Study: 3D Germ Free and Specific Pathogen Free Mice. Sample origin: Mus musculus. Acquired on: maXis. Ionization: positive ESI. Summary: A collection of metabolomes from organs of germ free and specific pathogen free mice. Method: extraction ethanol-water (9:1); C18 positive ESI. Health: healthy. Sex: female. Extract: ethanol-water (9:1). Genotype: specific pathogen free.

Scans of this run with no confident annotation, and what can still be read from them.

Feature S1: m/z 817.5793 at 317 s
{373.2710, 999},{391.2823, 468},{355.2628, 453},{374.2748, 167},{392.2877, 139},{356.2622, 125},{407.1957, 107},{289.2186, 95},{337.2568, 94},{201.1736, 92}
Peaks explained: 391.2823 C24H39O4+, 355.2628 C24H35O2+, 337.2568 C17H37O6+. The ion is C48H81O10+.

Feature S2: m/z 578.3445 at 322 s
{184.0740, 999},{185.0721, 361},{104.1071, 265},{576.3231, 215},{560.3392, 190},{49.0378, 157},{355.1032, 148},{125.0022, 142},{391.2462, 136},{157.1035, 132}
The ion is C28H53NO9P+.

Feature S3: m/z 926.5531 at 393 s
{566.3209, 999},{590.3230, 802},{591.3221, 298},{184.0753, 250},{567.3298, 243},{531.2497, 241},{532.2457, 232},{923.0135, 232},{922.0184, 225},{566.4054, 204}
No formula scored well. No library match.

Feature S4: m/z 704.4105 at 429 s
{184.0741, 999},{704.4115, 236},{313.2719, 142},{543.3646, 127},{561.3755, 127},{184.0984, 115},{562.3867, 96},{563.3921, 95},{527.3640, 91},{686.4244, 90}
No formula scored well. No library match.

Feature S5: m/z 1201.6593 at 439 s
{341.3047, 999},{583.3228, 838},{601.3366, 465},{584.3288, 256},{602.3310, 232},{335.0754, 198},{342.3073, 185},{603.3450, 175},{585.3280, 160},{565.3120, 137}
Ion formula probably C54H107O24P2+. This scan alone may not settle the call. Much of the strong signal is not assigned to this ion.

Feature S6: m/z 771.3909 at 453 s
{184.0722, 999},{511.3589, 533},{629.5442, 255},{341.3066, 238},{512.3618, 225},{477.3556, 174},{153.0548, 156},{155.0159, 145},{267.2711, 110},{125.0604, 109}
Fragments with one fitting formula: 153.0548 C8H9O3+, 125.0604 C7H9O2+. No formula scored well. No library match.

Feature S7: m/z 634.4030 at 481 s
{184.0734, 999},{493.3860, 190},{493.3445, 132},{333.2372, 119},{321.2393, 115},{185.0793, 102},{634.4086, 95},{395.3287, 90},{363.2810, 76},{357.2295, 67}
Losses from the precursor: C2H8NO4P to 493.3860. Ion formula probably C32H61NO9P+. This scan alone may not settle the call. Confidence 0.55.

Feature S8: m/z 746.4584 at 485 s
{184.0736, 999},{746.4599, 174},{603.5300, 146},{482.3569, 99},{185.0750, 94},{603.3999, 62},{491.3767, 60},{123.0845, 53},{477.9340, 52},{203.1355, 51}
Ion formula probably C38H69NO11P+. Class: Glycerophospholipids. Confidence 0.81.
